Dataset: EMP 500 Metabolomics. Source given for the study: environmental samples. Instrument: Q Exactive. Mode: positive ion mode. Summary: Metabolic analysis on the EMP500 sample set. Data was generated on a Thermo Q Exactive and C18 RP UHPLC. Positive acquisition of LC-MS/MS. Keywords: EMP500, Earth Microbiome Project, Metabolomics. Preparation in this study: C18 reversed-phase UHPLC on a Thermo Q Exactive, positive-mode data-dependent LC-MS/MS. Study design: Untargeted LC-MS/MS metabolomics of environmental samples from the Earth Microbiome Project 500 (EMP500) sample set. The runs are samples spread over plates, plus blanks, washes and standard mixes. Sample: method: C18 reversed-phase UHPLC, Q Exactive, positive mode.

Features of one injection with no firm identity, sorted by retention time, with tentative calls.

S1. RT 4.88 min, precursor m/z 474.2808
123.117 100 C9H15+
84.045 81 C4H6NO+
125.096 55 C8H13O+
122.109 35
56.050 33 C3H6N+
86.060 29 C4H8NO+
55.055 29 C4H7+
170.118 26 C9H16NO2+
59.050 25 C3H7O+
107.086 25 C8H11+
ID: Ion C22H40N3O8+, likely [M+NH4]+ of C22H36N2O8; structure open. Another ion of the same compound would help confirm this.

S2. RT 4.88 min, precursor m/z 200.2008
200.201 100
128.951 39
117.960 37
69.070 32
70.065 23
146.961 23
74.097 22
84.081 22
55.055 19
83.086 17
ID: Ion C12H26NO+, likely [M+H]+ of C12H25NO; structure open.

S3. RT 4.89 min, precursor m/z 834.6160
89.060 100 C4H9O2+
133.086 54 C6H13O3+
71.086 34 C5H11+
57.070 32 C4H9+
85.101 21 C6H13+
177.112 15 C8H17O4+
87.044 12 C4H7O2+
117.091 10 C6H13O2+
73.065 8 C4H9O+
447.346 5 C28H47O4+
ID: Ion C41H88NO15+, likely [M+NH4]+ of C41H84O15; structure open. Class: Organooxygen compounds.
Ranked candidates for C41H84O15 [M+NH4]+: CCCCCCCCCCCCCOCCOCCOCCOCCOCCOCCOCCOCCOCCOCCOCCOCCOCCOCCO, p=0.28; CC(C)CCCCCCCCCCOCCOCCOCCOCCOCCOCCOCCOCCOCCOCCOCCOCCOCCOCCO, p=0.06; none of these, p=0.66

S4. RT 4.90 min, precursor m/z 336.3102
151.097 100 C6H15O4+
89.060 83
145.101 50
146.105 15
133.086 12
107.071 5 C4H11O3+
57.071 5 C4H9+
121.101 5 C9H13+
317.248 5
71.086 5 C5H11+
ID: [M+NH4]+ of C18H38O4; probably Triethylene Glycol Monododecyl Ether, CCCCCCCCCCCCOCCOCCOCCO or a near isomer. Class: Organooxygen compounds.
Ranked candidates for C18H38O4 [M+NH4]+: Triethylene Glycol Monododecyl Ether, CCCCCCCCCCCCOCCOCCOCCO, p=0.48; none of these, p=0.52

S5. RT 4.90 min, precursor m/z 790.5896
89.060 100 C4H9O2+
133.086 60 C6H13O3+
57.070 32 C4H9+
71.086 30 C5H11+
85.101 20 C6H13+
177.112 17 C8H17O4+
87.044 14 C4H7O2+
117.091 9 C6H13O2+
73.065 9 C4H9O+
447.347 6
ID: Ion C39H84NO14+, likely [M+NH4]+ of C39H80O14; structure open. Class: Organooxygen compounds.
Ranked candidates for C39H80O14 [M+NH4]+: CCCCCCCCCCCCCOCCOCCOCCOCCOCCOCCOCCOCCOCCOCCOCCOCCOCCO, p=0.26; CC(C)CCCCCCCCCCOCCOCCOCCOCCOCCOCCOCCOCCOCCOCCOCCOCCOCCO, p=0.05; none of these, p=0.69

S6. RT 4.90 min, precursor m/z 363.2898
93.070 100 C7H9+
363.290 71 C23H39O3+ (precursor)
161.133 61 C12H17+
95.086 60 C7H11+
81.070 55 C6H9+
91.054 50 C7H7+
67.055 50 C5H7+
133.101 43 C10H13+
121.101 41 C9H13+
119.086 36 C9H11+
ID: Ion C23H39O3+, likely [M+H-H2O]+ of C23H40O4; structure open.

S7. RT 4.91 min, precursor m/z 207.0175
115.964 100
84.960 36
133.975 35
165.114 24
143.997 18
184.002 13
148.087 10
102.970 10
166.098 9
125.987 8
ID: Unassigned.

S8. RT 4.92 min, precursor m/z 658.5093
89.060 100 C4H9O2+
133.086 67 C6H13O3+
57.070 33 C4H9+
71.086 33 C5H11+
85.101 22 C6H13+
177.112 18 C8H17O4+
87.044 8 C4H7O2+
447.349 7
117.091 6 C6H13O2+
73.065 4 C4H9O+
ID: Tentatively C13-Alcohol-10-ethoxylate, CCCCCCCCCCCCCOCCOCCOCCOCCOCCOCCOCCOCCOCCOCCO or a related isomer (C33H68O11, [M+NH4]+). Class: Organooxygen compounds.
Ranked candidates for C33H68O11 [M+NH4]+: C13-Alcohol-10-ethoxylate, CCCCCCCCCCCCCOCCOCCOCCOCCOCCOCCOCCOCCOCCOCCO, p=0.38; CC(C)CCCCCCCCCCOCCOCCOCCOCCOCCOCCOCCOCCOCCOCCO, p=0.04; none of these, p=0.58

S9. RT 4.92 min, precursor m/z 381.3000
93.070 100 C7H9+
67.055 44 C5H7+
95.086 37 C7H11+
91.054 32 C7H7+
81.070 31 C6H9+
133.101 20 C10H13+
161.133 18 C12H17+
121.101 18 C9H13+
119.086 17 C9H11+
79.054 15 C6H7+
ID: Ion C23H41O4+, likely [M+H]+ of C23H40O4; structure open. Class: Glycerolipids.

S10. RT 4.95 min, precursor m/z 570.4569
89.060 100 C4H9O2+
133.086 64 C6H13O3+
71.086 31 C5H11+
57.070 30 C4H9+
85.101 20 C6H13+
177.112 19 C8H17O4+
371.227 10 C16H35O9+
117.091 5 C6H13O2+
87.044 5 C4H7O2+
447.351 4
ID: Tentatively CCCCCCCCCCCCCOCCOCCOCCOCCOCCOCCOCCOCCO or a related isomer (C29H60O9, [M+NH4]+). Class: Organooxygen compounds.
Ranked candidates for C29H60O9 [M+NH4]+: CCCCCCCCCCCCCOCCOCCOCCOCCOCCOCCOCCOCCO, p=0.41; CC(C)CCCCCCCCCCOCCOCCOCCOCCOCCOCCOCCOCCO, p=0.10; none of these, p=0.49

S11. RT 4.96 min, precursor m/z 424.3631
89.060 100
133.086 60
186.947 50
383.167 40
57.070 34 C4H9+
71.086 32 C5H11+
239.149 28 C10H23O6+
407.338 16 C22H47O6+ (loss of NH3)
85.101 15 C6H13+
177.113 12
ID: Tentatively Laureth-5, CCCCCCCCCCCCOCCOCCOCCOCCOCCO or a related isomer (C22H46O6, [M+NH4]+). Class: Organooxygen compounds.
Ranked candidates for C22H46O6 [M+NH4]+: Laureth-5, CCCCCCCCCCCCOCCOCCOCCOCCOCCO, p=0.45; CCCCCCCCC(CC)COCCOCCOCCOCCOCCO, p=0.04; CCCCCCCC(CCCC)OCCOCCOCCOCCOCCO, p=0.03; none of these, p=0.48

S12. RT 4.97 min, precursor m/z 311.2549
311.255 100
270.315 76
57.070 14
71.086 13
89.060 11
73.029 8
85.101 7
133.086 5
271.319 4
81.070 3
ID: Ion formula probably C17H36NaO3+.

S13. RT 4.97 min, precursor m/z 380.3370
89.060 100
184.951 70
195.123 54 C8H19O5+
133.086 45
57.070 42 C4H9+
166.985 40
71.086 38 C5H11+
363.312 22 C20H43O5+ (loss of NH3)
85.101 21 C6H13+
93.070 15 C7H9+
ID: [M+NH4]+ of C20H42O5; probably 3,6,9,12-Tetraoxatetracosan-1-ol, CCCCCCCCCCCCOCCOCCOCCOCCO or a near isomer. Class: Organooxygen compounds.
Ranked candidates for C20H42O5 [M+NH4]+: 3,6,9,12-Tetraoxatetracosan-1-ol, CCCCCCCCCCCCOCCOCCOCCOCCO, p=0.79; 2-[2-[2-[2-(5-methylundecoxy)ethoxy]ethoxy]ethoxy]ethanol, CCCCCCC(C)CCCCOCCOCCOCCOCCO, p=0.04; 2-[2-[2-[2-(3-methylundecoxy)ethoxy]ethoxy]ethoxy]ethanol, CCCCCCCCC(C)CCOCCOCCOCCOCCO, p=0.04; 2-[2-[2-[2-(4-methylundecoxy)ethoxy]ethoxy]ethoxy]ethanol, CCCCCCCC(C)CCCOCCOCCOCCOCCO, p=0.04; none of these, p=0.09

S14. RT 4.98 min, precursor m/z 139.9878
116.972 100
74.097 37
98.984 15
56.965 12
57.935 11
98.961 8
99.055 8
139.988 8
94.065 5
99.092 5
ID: Reads as inorganic or metal-containing ion. A better scan would help confirm this.

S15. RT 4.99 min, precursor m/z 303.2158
89.023 100 C3H5O3+
145.086 25 C7H13O3+
71.013 15 C3H3O2+
57.070 9 C4H9+
ID: [M+H]+ of C16H30O5; best candidate, uncertain: dibutyl 2-butoxybutanedioate, CCCCOC(=O)CC(OCCCC)C(=O)OCCCC.
Ranked candidates for C16H30O5 [M+H]+: dibutyl 2-butoxybutanedioate, CCCCOC(=O)CC(OCCCC)C(=O)OCCCC, p=0.60; bis(2-methylpropyl) 2-(2-methylpropoxy)butanedioate, CC(C)COC(=O)CC(OCC(C)C)C(=O)OCC(C)C, p=0.09; none of these, p=0.31

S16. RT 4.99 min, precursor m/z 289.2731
57.034 100 C3H5O+
75.044 78 C3H7O2+
93.055 71 C3H9O3+
57.070 34 C4H9+
71.086 32 C5H11+
85.101 16 C6H13+
ID: A weak lead: MG O-14:0, C17H36O3, [M+H]+.

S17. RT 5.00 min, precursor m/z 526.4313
89.060 100
133.086 64
71.086 30 C5H11+
57.070 30 C4H9+
85.101 21 C6H13+
327.201 18 C14H31O8+
177.112 17
509.405 5 C27H57O8+ (loss of NH3)
447.347 4
117.091 4
ID: Tentatively CCCCCCCCCCCCCOCCOCCOCCOCCOCCOCCOCCO or a related isomer (C27H56O8, [M+NH4]+). Class: Organooxygen compounds.
Ranked candidates for C27H56O8 [M+NH4]+: CCCCCCCCCCCCCOCCOCCOCCOCCOCCOCCOCCO, p=0.69; CC(C)CCCCCCCCCCOCCOCCOCCOCCOCCOCCOCCO, p=0.04; none of these, p=0.27

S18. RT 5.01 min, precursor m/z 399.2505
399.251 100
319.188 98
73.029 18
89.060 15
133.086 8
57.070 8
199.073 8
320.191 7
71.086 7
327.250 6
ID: Ion formula probably C25H35O4+. A better scan would help confirm this.

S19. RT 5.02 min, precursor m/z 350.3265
151.097 100 C6H15O4+
89.060 83
71.086 36 C5H11+
57.070 34 C4H9+
85.101 22 C6H13+
133.086 15
107.070 5 C4H11O3+
99.117 3
333.300 3
93.069 3
ID: Tentatively 2-[2-(2-tridecoxyethoxy)ethoxy]ethanol, CCCCCCCCCCCCCOCCOCCOCCO or a related isomer (C19H40O4, [M+NH4]+). Class: Organooxygen compounds.
Ranked candidates for C19H40O4 [M+NH4]+: 2-[2-(2-tridecoxyethoxy)ethoxy]ethanol, CCCCCCCCCCCCCOCCOCCOCCO, p=0.59; 2-[2-[2-(11-methyldodecoxy)ethoxy]ethoxy]ethanol, CC(C)CCCCCCCCCCOCCOCCOCCO, p=0.07; none of these, p=0.34

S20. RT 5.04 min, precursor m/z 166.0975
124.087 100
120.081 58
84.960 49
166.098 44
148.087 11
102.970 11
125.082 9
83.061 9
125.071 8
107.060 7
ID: Ion C8H12N3O+, likely [M+H]+ of C8H11N3O; structure open.

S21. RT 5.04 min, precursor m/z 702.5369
105.070 100 C8H9+
103.039 55 C4H7O3+
89.060 29 C4H9O2+
87.044 21 C4H7O2+
133.086 19 C6H13O3+
131.070 16 C6H11O3+
373.186 12 C18H29O8+
241.143 11 C13H21O4+
121.065 9 C8H9O+
165.091 7 C10H13O2+
ID: Ion C35H76NO12+, likely [M+NH4]+ of C35H72O12; structure open. Class: Organooxygen compounds. A better scan would help confirm this.
Ranked candidates for C35H72O12 [M+NH4]+: CCCCCCCCCCCCCOCCOCCOCCOCCOCCOCCOCCOCCOCCOCCOCCO, p=0.26; CC(C)CCCCCCCCCCOCCOCCOCCOCCOCCOCCOCCOCCOCCOCCOCCO, p=0.07; none of these, p=0.67

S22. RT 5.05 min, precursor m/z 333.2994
89.060 100
57.070 50 C4H9+
151.097 48 C6H15O4+
71.086 46 C5H11+
85.101 25 C6H13+
91.054 21 C7H7+
133.086 13
107.070 8 C4H11O3+
240.269 7
58.066 4
ID: Tentatively 2-[2-(2-tridecoxyethoxy)ethoxy]ethanol, CCCCCCCCCCCCCOCCOCCOCCO or a related isomer (C19H40O4, [M+H]+).
Ranked candidates for C19H40O4 [M+H]+: 2-[2-(2-tridecoxyethoxy)ethoxy]ethanol, CCCCCCCCCCCCCOCCOCCOCCO, p=0.63; 2-[2-[2-(11-methyldodecoxy)ethoxy]ethoxy]ethanol, CC(C)CCCCCCCCCCOCCOCCOCCO, p=0.04; none of these, p=0.33

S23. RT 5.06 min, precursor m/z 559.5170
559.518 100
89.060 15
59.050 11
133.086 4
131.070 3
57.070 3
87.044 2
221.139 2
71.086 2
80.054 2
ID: Reads as inorganic or metal-containing ion. A better scan would help confirm this.

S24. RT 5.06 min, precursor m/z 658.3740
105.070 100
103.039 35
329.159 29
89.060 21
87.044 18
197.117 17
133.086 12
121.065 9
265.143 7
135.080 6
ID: Small ions: 135.080 C9H11O+, 105.070 C8H9+, 103.039 C4H7O3+, 89.060 C4H9O2+, 87.044 C4H7O2+.

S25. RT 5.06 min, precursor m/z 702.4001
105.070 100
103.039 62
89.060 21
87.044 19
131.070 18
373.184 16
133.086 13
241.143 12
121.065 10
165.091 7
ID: Small ions: 133.086 C6H13O3+, 131.070 C6H11O3+, 121.065 C8H9O+, 105.070 C8H9+, 103.039 C4H7O3+, 89.060 C4H9O2+, 87.044 C4H7O2+.

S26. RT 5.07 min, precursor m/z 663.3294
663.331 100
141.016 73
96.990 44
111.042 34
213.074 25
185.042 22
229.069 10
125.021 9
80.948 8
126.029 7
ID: Tentative formulas, best first: C40H48NaO7+ 0.09.

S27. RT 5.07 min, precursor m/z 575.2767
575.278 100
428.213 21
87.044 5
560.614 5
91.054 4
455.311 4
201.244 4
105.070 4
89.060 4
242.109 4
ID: Small ions: 105.070 C8H9+, 91.054 C7H7+, 89.060 C4H9O2+, 87.044 C4H7O2+.

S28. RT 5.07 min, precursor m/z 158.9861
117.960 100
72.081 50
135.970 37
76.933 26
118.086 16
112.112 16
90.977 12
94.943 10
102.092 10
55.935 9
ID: Reads as inorganic or metal-containing ion. A better scan would help confirm this.

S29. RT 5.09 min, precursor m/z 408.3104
81.070 100 C6H9+
302.284 83 C21H36N+
390.301 80 C24H40NO3+ (loss of H2O)
106.050 71 C3H8NO3+
95.086 65 C7H11+
121.101 63 C9H13+
67.055 62 C5H7+
93.070 55 C7H9+
107.086 49 C8H11+
118.050 45 C4H8NO3+
ID: Tentatively CC(NC(CO)C(=O)O)C1CCC2C3CCC4CC(O)CCC4(C)C3CCC12C or a related isomer (C24H41NO4, [M+H]+).
Ranked candidates for C24H41NO4 [M+H]+: CC(NC(CO)C(=O)O)C1CCC2C3CCC4CC(O)CCC4(C)C3CCC12C, p=0.21; none of these, p=0.79

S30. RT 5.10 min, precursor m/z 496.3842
71.086 100 C5H11+
59.050 71 C3H7O+
57.070 52 C4H9+
117.091 31 C6H13O2+
117.055 15 C5H9O3+
113.133 11 C8H17+
97.102 9 C7H13+
101.096 8 C6H13O+
57.034 7 C3H5O+
413.210 7
ID: Ion formula probably C25H54NO8+. A better scan would help confirm this.
Ranked candidates for C25H50O8 [M+NH4]+: CCCCCCCCCCCCOCCOCCOCCOCCOCCOCCOC=O (in silico), p=0.10; none of these, p=0.90
